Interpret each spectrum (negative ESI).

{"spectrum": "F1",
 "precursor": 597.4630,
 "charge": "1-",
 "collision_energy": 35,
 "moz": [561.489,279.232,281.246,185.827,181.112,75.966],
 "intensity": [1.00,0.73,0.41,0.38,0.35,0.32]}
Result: [M+Cl]- of C36H66O4; a weak lead is 6-[(9Z,12Z)-octadeca-9,12-dienoyl]oxyoctadecanoic acid, CCCCCC=CCC=CCCCCCCCC(=O)OC(CCCCCCCCCCCC)CCCCC(=O)O or something close to it. Another ion of the same compound would help confirm this. Retention 7.0 min.
Peak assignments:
- 279.232 C18H31O2-
- 281.246 C18H33O2-
- 561.489 C36H65O4- (HCl lost)

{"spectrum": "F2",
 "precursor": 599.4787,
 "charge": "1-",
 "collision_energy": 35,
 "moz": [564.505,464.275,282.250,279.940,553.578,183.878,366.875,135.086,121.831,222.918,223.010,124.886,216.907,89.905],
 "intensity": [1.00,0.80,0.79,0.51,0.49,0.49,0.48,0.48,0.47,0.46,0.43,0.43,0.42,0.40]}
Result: The ion is C36H68ClO4-. Another ion of the same compound would help confirm this. Some main peaks are unassigned, so the spectrum may be mixed. Retention 7.9 min.

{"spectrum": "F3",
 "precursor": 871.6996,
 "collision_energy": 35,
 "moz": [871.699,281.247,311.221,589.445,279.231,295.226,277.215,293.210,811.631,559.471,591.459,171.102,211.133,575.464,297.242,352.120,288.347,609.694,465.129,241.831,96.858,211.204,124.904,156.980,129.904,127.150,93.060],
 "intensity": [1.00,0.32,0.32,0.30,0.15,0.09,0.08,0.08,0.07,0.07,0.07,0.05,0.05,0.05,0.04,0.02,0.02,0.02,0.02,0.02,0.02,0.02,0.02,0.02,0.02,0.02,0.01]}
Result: Ion formula probably C54H95O8-. Retention 7.1 min.
Peak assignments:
- 127.150 C9H19-
- 171.102 C9H15O3-
- 211.133 C12H19O3-
- 277.215 C18H29O2-
- 279.231 C18H31O2-
- 281.247 C18H33O2-
- 293.210 C18H29O3-
- 295.226 C18H31O3-
- 297.242 C18H33O3-
- 311.221 C18H31O4-
- 559.471 C36H63O4-
- 575.464 C36H63O5-
- 589.445 C36H61O6-
- 591.459 C36H63O6-
- 871.699 precursor

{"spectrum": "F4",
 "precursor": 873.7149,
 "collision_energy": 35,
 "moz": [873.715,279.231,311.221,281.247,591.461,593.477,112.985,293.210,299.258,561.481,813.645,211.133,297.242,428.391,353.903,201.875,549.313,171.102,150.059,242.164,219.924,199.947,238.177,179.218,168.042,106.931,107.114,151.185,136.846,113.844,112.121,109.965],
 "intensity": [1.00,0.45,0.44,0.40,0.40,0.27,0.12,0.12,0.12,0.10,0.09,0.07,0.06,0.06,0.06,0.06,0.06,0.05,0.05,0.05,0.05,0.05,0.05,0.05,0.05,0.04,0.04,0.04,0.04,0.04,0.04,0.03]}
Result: Ion formula probably C54H97O8-. Retention 7.5 min.
Peak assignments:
- 171.102 C9H15O3-
- 211.133 C12H19O3-
- 279.231 C18H31O2-
- 281.247 C18H33O2-
- 293.210 C18H29O3-
- 297.242 C18H33O3-
- 299.258 C18H35O3-
- 311.221 C18H31O4-
- 561.481 C36H65O4-
- 591.461 C36H63O6-
- 593.477 C36H65O6-
- 873.715 precursor

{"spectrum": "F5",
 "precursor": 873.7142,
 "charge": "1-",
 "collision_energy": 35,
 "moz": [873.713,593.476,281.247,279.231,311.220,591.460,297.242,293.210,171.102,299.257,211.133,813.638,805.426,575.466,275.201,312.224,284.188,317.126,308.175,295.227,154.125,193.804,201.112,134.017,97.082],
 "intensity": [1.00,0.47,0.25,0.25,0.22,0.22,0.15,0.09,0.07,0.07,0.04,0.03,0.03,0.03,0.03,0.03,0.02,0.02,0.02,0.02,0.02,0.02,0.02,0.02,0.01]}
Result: Ion formula probably C54H97O8-. Retention 7.1 min.
Peak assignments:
- 171.102 C9H15O3-
- 211.133 C12H19O3-
- 275.201 C18H27O2-
- 279.231 C18H31O2-
- 281.247 C18H33O2-
- 293.210 C18H29O3-
- 295.227 C18H31O3-
- 297.242 C18H33O3-
- 299.257 C18H35O3-
- 311.220 C18H31O4-
- 317.126 C14H21O8-
- 575.466 C36H63O5-
- 591.460 C36H63O6-
- 593.476 C36H65O6-
- 873.713 precursor

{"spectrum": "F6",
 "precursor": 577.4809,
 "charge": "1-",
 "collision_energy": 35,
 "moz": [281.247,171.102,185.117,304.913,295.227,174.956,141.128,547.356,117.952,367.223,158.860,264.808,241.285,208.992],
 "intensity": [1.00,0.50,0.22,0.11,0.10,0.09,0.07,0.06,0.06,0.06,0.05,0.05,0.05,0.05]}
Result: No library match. Tentative formulas, best first: C36H65O5- (55% of fragment height). The first would be C36H66O5 as [M-H]-. Assuming C36H65O5-: main product ions: 295.227 C18H31O3-, 281.247 C18H33O2-, 185.117 C10H17O3-, 171.102 C9H15O3-, 141.128 C9H17O-. Retention 7.1 min.

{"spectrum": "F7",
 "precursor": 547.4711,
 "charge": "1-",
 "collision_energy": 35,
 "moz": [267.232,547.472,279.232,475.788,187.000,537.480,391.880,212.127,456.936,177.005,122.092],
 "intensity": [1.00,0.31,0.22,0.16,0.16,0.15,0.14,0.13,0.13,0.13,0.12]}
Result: Ion formula probably C35H63O4-. Retention 6.7 min.
Peak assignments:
- 267.232 C17H31O2-
- 279.232 C18H31O2-
- 547.472 precursor

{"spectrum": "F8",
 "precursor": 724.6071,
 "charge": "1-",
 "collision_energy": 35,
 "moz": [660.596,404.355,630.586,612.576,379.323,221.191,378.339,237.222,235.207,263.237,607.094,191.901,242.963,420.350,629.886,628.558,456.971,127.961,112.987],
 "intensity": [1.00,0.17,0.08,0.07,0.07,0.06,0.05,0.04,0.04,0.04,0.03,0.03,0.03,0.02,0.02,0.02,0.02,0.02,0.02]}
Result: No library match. Tentative formulas, best first: C43H82NO7- (80% of fragment height). Assuming C43H82NO7-: assigned ions: 660.596 C42H78NO4-, 630.586 C41H76NO3-, 612.576 C41H74NO2-, 404.355 C26H46NO2-, 378.339 C24H44NO2-, 237.222 C16H29O-, 221.191 C15H25O-. Retention 6.6 min.

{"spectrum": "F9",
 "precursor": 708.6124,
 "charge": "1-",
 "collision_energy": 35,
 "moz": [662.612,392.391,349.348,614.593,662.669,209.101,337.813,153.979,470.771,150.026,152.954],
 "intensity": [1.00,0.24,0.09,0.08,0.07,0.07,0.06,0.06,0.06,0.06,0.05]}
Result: Ion formula probably C43H82NO6-. Retention 7.7 min.
Peak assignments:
- 209.101 C8H17O6-
- 349.348 C24H45O-
- 392.391 C26H50NO-
- 662.612 C42H80NO4- (CH2O2 lost)

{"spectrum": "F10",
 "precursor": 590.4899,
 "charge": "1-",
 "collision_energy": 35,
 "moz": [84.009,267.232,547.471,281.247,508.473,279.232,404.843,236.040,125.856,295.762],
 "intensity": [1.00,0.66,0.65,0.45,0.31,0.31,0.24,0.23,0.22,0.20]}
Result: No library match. Tentative formulas, best first: C35H64N3O4- (70% of fragment height). Retention 6.8 min.

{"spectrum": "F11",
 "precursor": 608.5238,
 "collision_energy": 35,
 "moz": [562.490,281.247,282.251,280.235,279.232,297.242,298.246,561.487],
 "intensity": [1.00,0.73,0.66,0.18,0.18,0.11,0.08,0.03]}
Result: Ion formula probably C37H70NO5-. The spectrum may be mixed. Retention 7.5 min.
Peak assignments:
- 279.232 C18H31O2-
- 281.247 C18H33O2-
- 297.242 C18H33O3-

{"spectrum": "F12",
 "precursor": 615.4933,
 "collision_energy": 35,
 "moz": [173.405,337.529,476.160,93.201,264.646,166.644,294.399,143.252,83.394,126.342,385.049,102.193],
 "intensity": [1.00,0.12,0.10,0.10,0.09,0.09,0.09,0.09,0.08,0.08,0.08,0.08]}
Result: Ion formula probably C37H68NaO5-. Another ion of the same compound would help confirm this. Some main peaks are unassigned, so the spectrum may be mixed. Retention 7.4 min.

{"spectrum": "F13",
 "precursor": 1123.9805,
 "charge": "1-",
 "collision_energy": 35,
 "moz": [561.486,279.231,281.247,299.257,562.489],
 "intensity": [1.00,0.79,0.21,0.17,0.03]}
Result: The ion is C72H131O8-. Retention 7.0 min.
Peak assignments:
- 279.231 C18H31O2-
- 281.247 C18H33O2-
- 299.257 C18H35O3-

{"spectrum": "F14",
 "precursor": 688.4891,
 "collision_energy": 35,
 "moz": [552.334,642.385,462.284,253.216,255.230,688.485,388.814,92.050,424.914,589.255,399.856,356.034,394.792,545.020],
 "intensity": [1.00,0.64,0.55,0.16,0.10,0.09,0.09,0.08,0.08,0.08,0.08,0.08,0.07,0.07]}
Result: The ion is C37H71NO8P-. This scan alone may not settle the call. Some main peaks are unassigned, so the spectrum may be mixed. The spectrum may be mixed. Retention 6.8 min.

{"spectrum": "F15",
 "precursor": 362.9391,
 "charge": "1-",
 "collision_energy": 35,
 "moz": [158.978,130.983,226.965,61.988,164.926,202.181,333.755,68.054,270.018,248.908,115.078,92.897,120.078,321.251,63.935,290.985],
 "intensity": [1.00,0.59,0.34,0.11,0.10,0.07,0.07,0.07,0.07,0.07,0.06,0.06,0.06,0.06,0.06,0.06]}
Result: Likely inorganic or metal-containing ion. Retention 7.6 min.

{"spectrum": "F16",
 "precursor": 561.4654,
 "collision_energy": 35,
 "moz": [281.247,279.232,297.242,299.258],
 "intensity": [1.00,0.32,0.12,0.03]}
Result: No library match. Tentative formulas, best first: C32H66O5P- (94% of fragment height); C31H65N2O4S- (94% of fragment height); C34H61N2O4- (94% of fragment height). The first would be C32H67O5P as [M-H]-. Assuming C32H66O5P-: peaks explained: 281.247 C18H33O2-, 279.232 C18H31O2-. The spectrum may be mixed. Retention 7.3 min.

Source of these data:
Organism or sample type: Homo sapiens
Mass spectrometer: Obitrap ID-X Tribrid
Study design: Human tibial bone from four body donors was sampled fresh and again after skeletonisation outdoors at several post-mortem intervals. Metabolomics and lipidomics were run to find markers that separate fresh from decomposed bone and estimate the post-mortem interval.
Sample metadata: method: HILIC, negative ESI, metabolomics; time: 872 days post-mortem; clinical group: deceased body donor; decomposition stage: Skeletonised; material: tibial bone
Title: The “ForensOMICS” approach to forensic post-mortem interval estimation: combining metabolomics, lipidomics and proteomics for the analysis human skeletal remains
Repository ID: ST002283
